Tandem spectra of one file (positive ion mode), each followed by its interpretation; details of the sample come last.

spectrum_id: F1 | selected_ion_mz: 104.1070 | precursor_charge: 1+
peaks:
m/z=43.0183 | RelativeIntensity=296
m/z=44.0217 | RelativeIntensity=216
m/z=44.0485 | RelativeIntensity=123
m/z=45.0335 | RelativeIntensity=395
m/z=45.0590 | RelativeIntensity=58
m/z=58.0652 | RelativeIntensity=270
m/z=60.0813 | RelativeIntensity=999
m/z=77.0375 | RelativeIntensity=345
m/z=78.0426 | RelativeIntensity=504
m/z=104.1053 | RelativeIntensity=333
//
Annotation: Tentatively Choline, C[N+](C)(C)CCO or a related isomer (C5H14NO, [M]+).
Structure candidates for C5H14NO [M]+, most likely first: Choline, C[N+](C)(C)CCO: 48%; none of these: 52%
Peak formulas, by exact mass: m/z 60.0813 C3H10N+ (loss of C2H4O); m/z 58.0652 C3H8N+ (loss of C2H6O); m/z 45.0335 C2H5O+ (loss of C3H9N); m/z 44.0485 C2H6N+ (loss of C3H8O); m/z 43.0183 C2H3O+ (loss of C3H11N)

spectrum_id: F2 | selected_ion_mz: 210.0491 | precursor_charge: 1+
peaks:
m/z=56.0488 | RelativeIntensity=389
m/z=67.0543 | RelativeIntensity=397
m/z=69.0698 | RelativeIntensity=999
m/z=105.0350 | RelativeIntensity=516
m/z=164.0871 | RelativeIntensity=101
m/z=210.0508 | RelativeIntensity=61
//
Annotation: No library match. Formula: undetermined. Low-mass fragments fit 56.0488 C3H6N+.

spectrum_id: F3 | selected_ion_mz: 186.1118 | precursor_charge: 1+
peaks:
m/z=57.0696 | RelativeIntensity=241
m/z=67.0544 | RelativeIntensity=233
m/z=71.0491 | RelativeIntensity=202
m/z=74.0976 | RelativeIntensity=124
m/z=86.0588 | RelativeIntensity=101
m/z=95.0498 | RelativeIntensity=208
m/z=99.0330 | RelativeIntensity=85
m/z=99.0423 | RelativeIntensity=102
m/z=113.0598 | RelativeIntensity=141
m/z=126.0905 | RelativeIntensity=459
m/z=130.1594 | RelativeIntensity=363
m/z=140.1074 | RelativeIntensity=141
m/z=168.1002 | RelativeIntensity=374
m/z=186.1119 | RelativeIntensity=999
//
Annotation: Likely formula C9H15NO3 ([M+H]+, ion C9H16NO3+).
Structure candidates for C9H15NO3 [M+H]+, most likely first: Ecgonine, CN1C2CCC1C(C(=O)O)C(O)C2: 11%; none of these: 89%
Peak formulas, by exact mass: m/z 186.1119 precursor; m/z 140.1074 C8H14NO+ (loss of CH2O2); m/z 126.0905 C7H12NO+ (loss of C2H4O2); m/z 113.0598 C6H9O2+ (loss of C3H7NO); m/z 95.0498 C6H7O+ (loss of C3H9NO2); m/z 71.0491 C4H7O+ (loss of C5H9NO2); m/z 67.0544 C5H7+ (loss of C4H9NO3); m/z 57.0696 C4H9+ (loss of C5H7NO3)

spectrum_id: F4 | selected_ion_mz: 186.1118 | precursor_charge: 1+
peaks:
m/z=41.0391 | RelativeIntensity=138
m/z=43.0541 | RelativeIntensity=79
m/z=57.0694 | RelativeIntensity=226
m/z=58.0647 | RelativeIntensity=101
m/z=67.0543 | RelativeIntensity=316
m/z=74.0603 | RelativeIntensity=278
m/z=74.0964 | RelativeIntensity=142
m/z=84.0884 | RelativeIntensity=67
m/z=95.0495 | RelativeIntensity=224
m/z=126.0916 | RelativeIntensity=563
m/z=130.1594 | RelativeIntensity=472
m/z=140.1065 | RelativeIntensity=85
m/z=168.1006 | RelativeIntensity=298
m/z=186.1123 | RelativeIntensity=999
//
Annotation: Likely formula C9H15NO3 ([M+H]+, ion C9H16NO3+).
Structure candidates for C9H15NO3 [M+H]+, most likely first: Ecgonine, CN1C2CCC1C(C(=O)O)C(O)C2: 11%; none of these: 89%
Peak formulas, by exact mass: m/z 186.1123 precursor; m/z 140.1065 C8H14NO+ (loss of CH2O2); m/z 126.0916 C7H12NO+ (loss of C2H4O2); m/z 95.0495 C6H7O+ (loss of C3H9NO2); m/z 74.0964 C4H12N+ (loss of C5H4O3); m/z 74.0603 C3H8NO+ (loss of C6H8O2); m/z 67.0543 C5H7+ (loss of C4H9NO3); m/z 58.0647 C3H8N+ (loss of C6H8O3); m/z 57.0694 C4H9+ (loss of C5H7NO3); m/z 43.0541 C3H7+ (loss of C6H9NO3); m/z 41.0391 C3H5+ (loss of C6H11NO3)

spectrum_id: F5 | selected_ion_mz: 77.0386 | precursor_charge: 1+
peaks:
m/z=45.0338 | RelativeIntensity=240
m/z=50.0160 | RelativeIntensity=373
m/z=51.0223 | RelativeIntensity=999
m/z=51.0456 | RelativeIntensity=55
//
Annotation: Ion formula probably C6H5+. The call may need more than this one scan.
Peak formulas, by exact mass: m/z 51.0223 C4H3+ (loss of C2H2); m/z 50.0160 C4H2+•

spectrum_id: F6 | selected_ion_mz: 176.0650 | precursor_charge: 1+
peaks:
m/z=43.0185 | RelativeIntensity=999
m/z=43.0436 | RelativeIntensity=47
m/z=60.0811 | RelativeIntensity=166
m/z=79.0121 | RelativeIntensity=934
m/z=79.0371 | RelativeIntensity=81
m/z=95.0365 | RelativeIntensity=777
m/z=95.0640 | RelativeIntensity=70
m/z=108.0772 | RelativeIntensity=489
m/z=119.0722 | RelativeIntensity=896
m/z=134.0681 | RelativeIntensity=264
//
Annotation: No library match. Formula: undetermined.

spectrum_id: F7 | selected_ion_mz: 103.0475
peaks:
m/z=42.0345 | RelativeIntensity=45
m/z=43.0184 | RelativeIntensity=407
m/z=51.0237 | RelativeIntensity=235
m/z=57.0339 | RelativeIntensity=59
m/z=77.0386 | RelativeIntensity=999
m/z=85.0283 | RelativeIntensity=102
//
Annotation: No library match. Formula: undetermined.

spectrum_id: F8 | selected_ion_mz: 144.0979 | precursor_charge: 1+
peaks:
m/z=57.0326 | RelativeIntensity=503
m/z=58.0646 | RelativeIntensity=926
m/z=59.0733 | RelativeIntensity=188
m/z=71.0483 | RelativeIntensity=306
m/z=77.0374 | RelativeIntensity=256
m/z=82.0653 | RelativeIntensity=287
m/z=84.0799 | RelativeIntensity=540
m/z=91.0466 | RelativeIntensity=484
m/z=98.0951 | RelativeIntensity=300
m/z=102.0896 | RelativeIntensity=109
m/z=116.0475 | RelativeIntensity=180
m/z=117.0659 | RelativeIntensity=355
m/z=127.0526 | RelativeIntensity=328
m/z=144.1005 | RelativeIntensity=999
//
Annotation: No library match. Formula: undetermined.

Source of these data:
Species: Homo sapiens
MS platform: 6545 Q-TOF LC/MS
Study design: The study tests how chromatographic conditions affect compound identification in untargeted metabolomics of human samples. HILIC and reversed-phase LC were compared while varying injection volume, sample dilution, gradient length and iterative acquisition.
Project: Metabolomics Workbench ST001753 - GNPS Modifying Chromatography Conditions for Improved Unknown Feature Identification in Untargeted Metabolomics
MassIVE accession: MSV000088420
